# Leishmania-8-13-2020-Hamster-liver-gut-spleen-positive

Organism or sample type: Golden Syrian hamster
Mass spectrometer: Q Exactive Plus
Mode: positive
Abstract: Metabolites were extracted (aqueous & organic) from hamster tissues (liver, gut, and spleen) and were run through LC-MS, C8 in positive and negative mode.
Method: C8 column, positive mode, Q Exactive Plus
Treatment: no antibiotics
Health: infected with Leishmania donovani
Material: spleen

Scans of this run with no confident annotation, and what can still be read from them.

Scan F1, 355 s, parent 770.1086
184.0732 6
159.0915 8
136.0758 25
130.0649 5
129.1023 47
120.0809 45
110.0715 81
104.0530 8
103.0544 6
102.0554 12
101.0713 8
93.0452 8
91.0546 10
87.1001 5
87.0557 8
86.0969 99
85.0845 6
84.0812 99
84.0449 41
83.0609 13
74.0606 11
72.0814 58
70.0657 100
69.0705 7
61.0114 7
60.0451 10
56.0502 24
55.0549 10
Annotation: Fragments with one fitting formula: 159.0915 C10H11N2+, 130.0649 C9H8N+, 120.0809 C8H10N+, 110.0715 C5H8N3+, 103.0544 C8H7+, 102.0554 C4H8NO2+, 101.0713 C4H9N2O+, 93.0452 C5H5N2+, 91.0546 C7H7+, 87.0557 C3H7N2O+, 86.0969 C5H12N+, 84.0812 C5H10N+, 84.0449 C4H6NO+, 83.0609 C4H7N2+, 74.0606 C3H8NO+, 72.0814 C4H10N+, 70.0657 C4H8N+, 69.0705 C5H9+, 60.0451 C2H6NO+, 56.0502 C3H6N+, 55.0549 C4H7+. No formula scored well. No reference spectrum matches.

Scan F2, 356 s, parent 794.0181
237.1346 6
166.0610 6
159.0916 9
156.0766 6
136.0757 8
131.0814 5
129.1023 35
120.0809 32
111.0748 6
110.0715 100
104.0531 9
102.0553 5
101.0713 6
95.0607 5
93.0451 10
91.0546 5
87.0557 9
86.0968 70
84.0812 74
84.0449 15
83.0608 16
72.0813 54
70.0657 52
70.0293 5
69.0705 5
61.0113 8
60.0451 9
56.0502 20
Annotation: Fragments with one fitting formula: 159.0916 C10H11N2+, 156.0766 C6H10N3O2+, 120.0809 C8H10N+, 110.0715 C5H8N3+, 102.0553 C4H8NO2+, 101.0713 C4H9N2O+, 95.0607 C5H7N2+, 93.0451 C5H5N2+, 87.0557 C3H7N2O+, 86.0968 C5H12N+, 84.0812 C5H10N+, 84.0449 C4H6NO+, 83.0608 C4H7N2+, 72.0813 C4H10N+, 70.0657 C4H8N+, 69.0705 C5H9+, 60.0451 C2H6NO+, 56.0502 C3H6N+. No formula scored well. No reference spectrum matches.

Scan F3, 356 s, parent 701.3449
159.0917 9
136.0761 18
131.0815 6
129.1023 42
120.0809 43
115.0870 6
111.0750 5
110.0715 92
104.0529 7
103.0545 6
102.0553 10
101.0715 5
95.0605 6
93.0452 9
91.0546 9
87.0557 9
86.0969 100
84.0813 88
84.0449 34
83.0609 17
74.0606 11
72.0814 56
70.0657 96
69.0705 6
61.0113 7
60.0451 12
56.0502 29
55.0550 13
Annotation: Fragments with one fitting formula: 159.0917 C10H11N2+, 131.0815 C5H11N2O2+, 120.0809 C8H10N+, 115.0870 C5H11N2O+, 110.0715 C5H8N3+, 103.0545 C8H7+, 102.0553 C4H8NO2+, 101.0715 C4H9N2O+, 95.0605 C5H7N2+, 93.0452 C5H5N2+, 91.0546 C7H7+, 87.0557 C3H7N2O+, 86.0969 C5H12N+, 84.0813 C5H10N+, 84.0449 C4H6NO+, 83.0609 C4H7N2+, 74.0606 C3H8NO+, 72.0814 C4H10N+, 70.0657 C4H8N+, 69.0705 C5H9+, 60.0451 C2H6NO+, 56.0502 C3H6N+, 55.0550 C4H7+. Tentative formulas, best first: C28H53N4O16+ (98% of fragment height). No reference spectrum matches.

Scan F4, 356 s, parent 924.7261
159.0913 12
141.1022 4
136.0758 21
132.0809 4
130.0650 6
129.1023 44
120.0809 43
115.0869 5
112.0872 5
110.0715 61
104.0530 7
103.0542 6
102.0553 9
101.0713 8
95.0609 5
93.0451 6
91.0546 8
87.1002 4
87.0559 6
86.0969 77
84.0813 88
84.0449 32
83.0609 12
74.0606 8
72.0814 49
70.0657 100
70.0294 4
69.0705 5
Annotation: Fragments with one fitting formula: 159.0913 C10H11N2+, 130.0650 C9H8N+, 120.0809 C8H10N+, 115.0869 C5H11N2O+, 103.0542 C8H7+, 102.0553 C4H8NO2+, 101.0713 C4H9N2O+, 95.0609 C5H7N2+, 93.0451 C5H5N2+, 91.0546 C7H7+, 87.0559 C3H7N2O+, 86.0969 C5H12N+, 84.0813 C5H10N+, 84.0449 C4H6NO+, 83.0609 C4H7N2+, 74.0606 C3H8NO+, 72.0814 C4H10N+, 70.0657 C4H8N+, 69.0705 C5H9+. No formula scored well. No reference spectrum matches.

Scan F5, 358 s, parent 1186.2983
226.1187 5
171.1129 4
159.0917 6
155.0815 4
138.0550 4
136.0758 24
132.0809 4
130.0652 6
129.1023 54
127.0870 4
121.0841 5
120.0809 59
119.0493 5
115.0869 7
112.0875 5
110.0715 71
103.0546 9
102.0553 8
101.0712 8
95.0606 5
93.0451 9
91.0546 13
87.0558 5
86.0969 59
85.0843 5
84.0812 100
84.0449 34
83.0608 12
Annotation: Fragments with one fitting formula: 159.0917 C10H11N2+, 130.0652 C9H8N+, 120.0809 C8H10N+, 115.0869 C5H11N2O+, 103.0546 C8H7+, 102.0553 C4H8NO2+, 101.0712 C4H9N2O+, 95.0606 C5H7N2+, 93.0451 C5H5N2+, 91.0546 C7H7+, 86.0969 C5H12N+, 84.0812 C5H10N+, 84.0449 C4H6NO+, 83.0608 C4H7N2+. No formula scored well. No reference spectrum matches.

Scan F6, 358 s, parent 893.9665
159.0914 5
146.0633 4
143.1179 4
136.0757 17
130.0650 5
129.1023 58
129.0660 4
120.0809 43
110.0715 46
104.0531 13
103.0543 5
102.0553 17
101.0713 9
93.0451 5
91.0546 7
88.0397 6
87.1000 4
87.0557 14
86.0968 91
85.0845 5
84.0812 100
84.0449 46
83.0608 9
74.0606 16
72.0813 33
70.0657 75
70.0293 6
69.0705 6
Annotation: Fragments with one fitting formula: 130.0650 C9H8N+, 120.0809 C8H10N+, 110.0715 C5H8N3+, 102.0553 C4H8NO2+, 101.0713 C4H9N2O+, 91.0546 C7H7+, 88.0397 C3H6NO2+, 87.0557 C3H7N2O+, 86.0968 C5H12N+, 84.0812 C5H10N+, 84.0449 C4H6NO+, 83.0608 C4H7N2+, 74.0606 C3H8NO+, 72.0813 C4H10N+, 70.0657 C4H8N+, 70.0293 C3H4NO+, 69.0705 C5H9+. No formula scored well. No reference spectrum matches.

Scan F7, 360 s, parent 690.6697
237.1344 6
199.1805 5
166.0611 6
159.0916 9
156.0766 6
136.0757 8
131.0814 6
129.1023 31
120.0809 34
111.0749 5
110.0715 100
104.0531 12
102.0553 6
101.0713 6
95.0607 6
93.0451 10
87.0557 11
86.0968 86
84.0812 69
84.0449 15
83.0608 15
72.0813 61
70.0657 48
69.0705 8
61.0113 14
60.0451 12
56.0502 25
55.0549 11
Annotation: Fragments with one fitting formula: 159.0916 C10H11N2+, 156.0766 C6H10N3O2+, 131.0814 C5H11N2O2+, 120.0809 C8H10N+, 110.0715 C5H8N3+, 102.0553 C4H8NO2+, 101.0713 C4H9N2O+, 95.0607 C5H7N2+, 93.0451 C5H5N2+, 87.0557 C3H7N2O+, 86.0968 C5H12N+, 84.0812 C5H10N+, 84.0449 C4H6NO+, 83.0608 C4H7N2+, 72.0813 C4H10N+, 70.0657 C4H8N+, 69.0705 C5H9+, 60.0451 C2H6NO+, 56.0502 C3H6N+, 55.0549 C4H7+. No formula scored well. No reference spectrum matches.

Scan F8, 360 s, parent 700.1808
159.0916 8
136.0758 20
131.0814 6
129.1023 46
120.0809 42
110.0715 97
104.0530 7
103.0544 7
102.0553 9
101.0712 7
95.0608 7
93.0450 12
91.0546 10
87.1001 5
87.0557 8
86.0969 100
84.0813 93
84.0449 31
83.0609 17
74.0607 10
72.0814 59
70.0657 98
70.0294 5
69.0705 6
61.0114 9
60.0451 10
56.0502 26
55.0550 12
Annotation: Fragments with one fitting formula: 159.0916 C10H11N2+, 131.0814 C5H11N2O2+, 120.0809 C8H10N+, 103.0544 C8H7+, 102.0553 C4H8NO2+, 101.0712 C4H9N2O+, 95.0608 C5H7N2+, 93.0450 C5H5N2+, 91.0546 C7H7+, 87.0557 C3H7N2O+, 86.0969 C5H12N+, 84.0813 C5H10N+, 84.0449 C4H6NO+, 83.0609 C4H7N2+, 74.0607 C3H8NO+, 72.0814 C4H10N+, 70.0657 C4H8N+, 69.0705 C5H9+, 60.0451 C2H6NO+, 56.0502 C3H6N+, 55.0550 C4H7+. No formula scored well. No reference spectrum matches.

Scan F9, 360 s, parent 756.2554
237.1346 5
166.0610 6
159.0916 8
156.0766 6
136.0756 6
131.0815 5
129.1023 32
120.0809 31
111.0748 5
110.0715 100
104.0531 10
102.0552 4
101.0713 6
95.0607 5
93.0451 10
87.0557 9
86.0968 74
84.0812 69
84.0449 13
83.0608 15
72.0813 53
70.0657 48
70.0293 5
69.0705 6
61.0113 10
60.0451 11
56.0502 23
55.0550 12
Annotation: Fragments with one fitting formula: 159.0916 C10H11N2+, 156.0766 C6H10N3O2+, 120.0809 C8H10N+, 110.0715 C5H8N3+, 101.0713 C4H9N2O+, 95.0607 C5H7N2+, 93.0451 C5H5N2+, 87.0557 C3H7N2O+, 86.0968 C5H12N+, 84.0812 C5H10N+, 84.0449 C4H6NO+, 83.0608 C4H7N2+, 72.0813 C4H10N+, 70.0657 C4H8N+, 69.0705 C5H9+, 60.0451 C2H6NO+, 56.0502 C3H6N+, 55.0550 C4H7+. No formula scored well. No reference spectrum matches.

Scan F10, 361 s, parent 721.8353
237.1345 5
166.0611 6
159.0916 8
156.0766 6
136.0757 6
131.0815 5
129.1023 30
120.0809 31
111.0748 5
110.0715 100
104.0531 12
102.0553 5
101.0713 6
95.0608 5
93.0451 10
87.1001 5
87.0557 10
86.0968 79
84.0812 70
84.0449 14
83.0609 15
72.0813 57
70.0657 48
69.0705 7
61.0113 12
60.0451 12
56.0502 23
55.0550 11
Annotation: Fragments with one fitting formula: 159.0916 C10H11N2+, 156.0766 C6H10N3O2+, 131.0815 C5H11N2O2+, 120.0809 C8H10N+, 110.0715 C5H8N3+, 101.0713 C4H9N2O+, 95.0608 C5H7N2+, 93.0451 C5H5N2+, 87.0557 C3H7N2O+, 86.0968 C5H12N+, 84.0812 C5H10N+, 84.0449 C4H6NO+, 83.0609 C4H7N2+, 72.0813 C4H10N+, 70.0657 C4H8N+, 69.0705 C5H9+, 60.0451 C2H6NO+, 56.0502 C3H6N+, 55.0550 C4H7+. No formula scored well. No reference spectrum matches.

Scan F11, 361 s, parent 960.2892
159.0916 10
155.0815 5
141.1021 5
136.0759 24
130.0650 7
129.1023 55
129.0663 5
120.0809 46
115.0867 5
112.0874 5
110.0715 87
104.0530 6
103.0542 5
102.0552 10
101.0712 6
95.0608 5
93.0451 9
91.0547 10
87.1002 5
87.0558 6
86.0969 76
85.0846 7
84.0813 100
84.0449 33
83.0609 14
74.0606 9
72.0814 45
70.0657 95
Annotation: Fragments with one fitting formula: 159.0916 C10H11N2+, 130.0650 C9H8N+, 120.0809 C8H10N+, 115.0867 C5H11N2O+, 110.0715 C5H8N3+, 102.0552 C4H8NO2+, 101.0712 C4H9N2O+, 95.0608 C5H7N2+, 93.0451 C5H5N2+, 91.0547 C7H7+, 87.0558 C3H7N2O+, 86.0969 C5H12N+, 84.0813 C5H10N+, 84.0449 C4H6NO+, 83.0609 C4H7N2+, 74.0606 C3H8NO+, 72.0814 C4H10N+, 70.0657 C4H8N+. No formula scored well. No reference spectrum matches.

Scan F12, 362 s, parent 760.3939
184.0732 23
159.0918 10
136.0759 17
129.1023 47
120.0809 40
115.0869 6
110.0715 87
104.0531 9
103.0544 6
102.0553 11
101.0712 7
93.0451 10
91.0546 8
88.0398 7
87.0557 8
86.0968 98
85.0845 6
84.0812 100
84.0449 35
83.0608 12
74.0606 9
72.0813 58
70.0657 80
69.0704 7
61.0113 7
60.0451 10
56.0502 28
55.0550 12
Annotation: Fragments with one fitting formula: 159.0918 C10H11N2+, 120.0809 C8H10N+, 115.0869 C5H11N2O+, 110.0715 C5H8N3+, 103.0544 C8H7+, 102.0553 C4H8NO2+, 101.0712 C4H9N2O+, 93.0451 C5H5N2+, 91.0546 C7H7+, 88.0398 C3H6NO2+, 87.0557 C3H7N2O+, 86.0968 C5H12N+, 84.0812 C5H10N+, 84.0449 C4H6NO+, 83.0608 C4H7N2+, 74.0606 C3H8NO+, 72.0813 C4H10N+, 70.0657 C4H8N+, 69.0704 C5H9+, 60.0451 C2H6NO+, 56.0502 C3H6N+, 55.0550 C4H7+. No formula scored well. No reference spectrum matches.

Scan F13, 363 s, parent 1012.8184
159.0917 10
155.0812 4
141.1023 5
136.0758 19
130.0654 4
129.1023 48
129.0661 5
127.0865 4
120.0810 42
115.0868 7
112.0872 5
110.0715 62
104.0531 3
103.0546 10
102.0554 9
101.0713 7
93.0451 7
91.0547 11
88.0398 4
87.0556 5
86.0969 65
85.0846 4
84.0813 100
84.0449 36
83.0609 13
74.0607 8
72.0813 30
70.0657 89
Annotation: Fragments with one fitting formula: 159.0917 C10H11N2+, 120.0810 C8H10N+, 115.0868 C5H11N2O+, 112.0872 C5H10N3+, 110.0715 C5H8N3+, 103.0546 C8H7+, 102.0554 C4H8NO2+, 101.0713 C4H9N2O+, 93.0451 C5H5N2+, 91.0547 C7H7+, 86.0969 C5H12N+, 84.0813 C5H10N+, 84.0449 C4H6NO+, 83.0609 C4H7N2+, 74.0607 C3H8NO+, 72.0813 C4H10N+, 70.0657 C4H8N+. No formula scored well. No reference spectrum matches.

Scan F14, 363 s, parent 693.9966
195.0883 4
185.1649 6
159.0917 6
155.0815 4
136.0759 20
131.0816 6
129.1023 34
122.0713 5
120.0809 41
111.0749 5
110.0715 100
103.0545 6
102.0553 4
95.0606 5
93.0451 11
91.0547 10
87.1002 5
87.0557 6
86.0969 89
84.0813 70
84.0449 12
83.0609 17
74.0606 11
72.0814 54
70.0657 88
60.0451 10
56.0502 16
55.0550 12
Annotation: Fragments with one fitting formula: 159.0917 C10H11N2+, 131.0816 C5H11N2O2+, 122.0713 C6H8N3+, 120.0809 C8H10N+, 110.0715 C5H8N3+, 103.0545 C8H7+, 95.0606 C5H7N2+, 93.0451 C5H5N2+, 91.0547 C7H7+, 87.0557 C3H7N2O+, 86.0969 C5H12N+, 84.0813 C5H10N+, 84.0449 C4H6NO+, 83.0609 C4H7N2+, 74.0606 C3H8NO+, 72.0814 C4H10N+, 70.0657 C4H8N+, 60.0451 C2H6NO+, 56.0502 C3H6N+, 55.0550 C4H7+. No formula scored well. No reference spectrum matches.

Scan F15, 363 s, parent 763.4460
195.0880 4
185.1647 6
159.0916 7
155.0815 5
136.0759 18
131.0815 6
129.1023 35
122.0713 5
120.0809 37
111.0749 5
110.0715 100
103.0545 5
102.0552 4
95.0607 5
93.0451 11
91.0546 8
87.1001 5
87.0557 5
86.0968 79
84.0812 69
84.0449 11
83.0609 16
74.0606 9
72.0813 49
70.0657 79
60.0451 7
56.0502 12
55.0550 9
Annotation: Fragments with one fitting formula: 159.0916 C10H11N2+, 131.0815 C5H11N2O2+, 122.0713 C6H8N3+, 120.0809 C8H10N+, 110.0715 C5H8N3+, 103.0545 C8H7+, 95.0607 C5H7N2+, 93.0451 C5H5N2+, 91.0546 C7H7+, 86.0968 C5H12N+, 84.0812 C5H10N+, 84.0449 C4H6NO+, 83.0609 C4H7N2+, 74.0606 C3H8NO+, 72.0813 C4H10N+, 70.0657 C4H8N+, 60.0451 C2H6NO+, 56.0502 C3H6N+, 55.0550 C4H7+. No formula scored well. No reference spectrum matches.

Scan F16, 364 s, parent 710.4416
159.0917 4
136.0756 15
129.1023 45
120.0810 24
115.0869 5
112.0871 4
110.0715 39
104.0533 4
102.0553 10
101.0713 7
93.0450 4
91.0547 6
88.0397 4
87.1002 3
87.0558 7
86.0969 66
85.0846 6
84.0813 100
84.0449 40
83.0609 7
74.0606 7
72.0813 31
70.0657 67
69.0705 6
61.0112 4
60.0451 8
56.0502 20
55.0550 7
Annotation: Fragments with one fitting formula: 120.0810 C8H10N+, 115.0869 C5H11N2O+, 102.0553 C4H8NO2+, 101.0713 C4H9N2O+, 91.0547 C7H7+, 87.0558 C3H7N2O+, 86.0969 C5H12N+, 84.0813 C5H10N+, 84.0449 C4H6NO+, 83.0609 C4H7N2+, 74.0606 C3H8NO+, 72.0813 C4H10N+, 70.0657 C4H8N+, 69.0705 C5H9+, 60.0451 C2H6NO+, 56.0502 C3H6N+, 55.0550 C4H7+. No formula scored well. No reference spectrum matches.

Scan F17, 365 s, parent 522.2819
350.2669 6
337.2731 100 C21H37O3+
263.2363 14 C18H31O+
245.2263 6 C18H29+
173.0216 6 C3H10O6P+
155.0103 13 C3H8O5P+
129.1020 5
123.1171 5 C9H15+
121.1012 4 C9H13+
109.1014 9 C8H13+
106.0501 21 C3H8NO3+
98.9846 27 H4O4P+
95.0859 23 C7H11+
93.0703 9 C7H9+
91.0546 5 C7H7+
88.0397 53 C3H6NO2+
86.0969 5 C5H12N+
84.0812 11 C5H10N+
83.0860 8 C6H11+
81.0704 27 C6H9+
79.0548 8 C6H7+
72.0814 4 C4H10N+
70.0657 8 C4H8N+
69.0705 15 C5H9+
67.0549 27 C5H7+
60.0451 9 C2H6NO+
57.0341 6 C3H5O+
55.0550 9 C4H7+
Annotation: A weak lead: LPS 18:2, C24H44NO9P, [M+H]+. Confidence 0.53.

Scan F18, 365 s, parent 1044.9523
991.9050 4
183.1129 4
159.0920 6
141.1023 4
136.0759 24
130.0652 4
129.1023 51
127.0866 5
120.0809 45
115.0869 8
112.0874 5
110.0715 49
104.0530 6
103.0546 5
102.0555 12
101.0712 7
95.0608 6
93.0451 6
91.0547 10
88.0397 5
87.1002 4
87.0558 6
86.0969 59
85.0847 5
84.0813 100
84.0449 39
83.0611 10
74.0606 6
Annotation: Fragments with one fitting formula: 159.0920 C10H11N2+, 120.0809 C8H10N+, 115.0869 C5H11N2O+, 102.0555 C4H8NO2+, 101.0712 C4H9N2O+, 95.0608 C5H7N2+, 93.0451 C5H5N2+, 91.0547 C7H7+, 87.0558 C3H7N2O+, 86.0969 C5H12N+, 84.0813 C5H10N+, 84.0449 C4H6NO+, 83.0611 C4H7N2+, 74.0606 C3H8NO+. No formula scored well. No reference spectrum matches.

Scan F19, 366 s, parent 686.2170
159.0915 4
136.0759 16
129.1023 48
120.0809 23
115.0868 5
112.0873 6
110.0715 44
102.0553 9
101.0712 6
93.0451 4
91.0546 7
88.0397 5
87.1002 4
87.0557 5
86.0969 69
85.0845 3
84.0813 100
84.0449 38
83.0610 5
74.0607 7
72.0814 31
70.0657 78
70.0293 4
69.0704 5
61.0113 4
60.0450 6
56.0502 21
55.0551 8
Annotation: Fragments with one fitting formula: 120.0809 C8H10N+, 115.0868 C5H11N2O+, 102.0553 C4H8NO2+, 101.0712 C4H9N2O+, 91.0546 C7H7+, 88.0397 C3H6NO2+, 87.0557 C3H7N2O+, 86.0969 C5H12N+, 84.0813 C5H10N+, 84.0449 C4H6NO+, 83.0610 C4H7N2+, 74.0607 C3H8NO+, 72.0814 C4H10N+, 70.0657 C4H8N+, 60.0450 C2H6NO+, 56.0502 C3H6N+, 55.0551 C4H7+. No formula scored well. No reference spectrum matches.
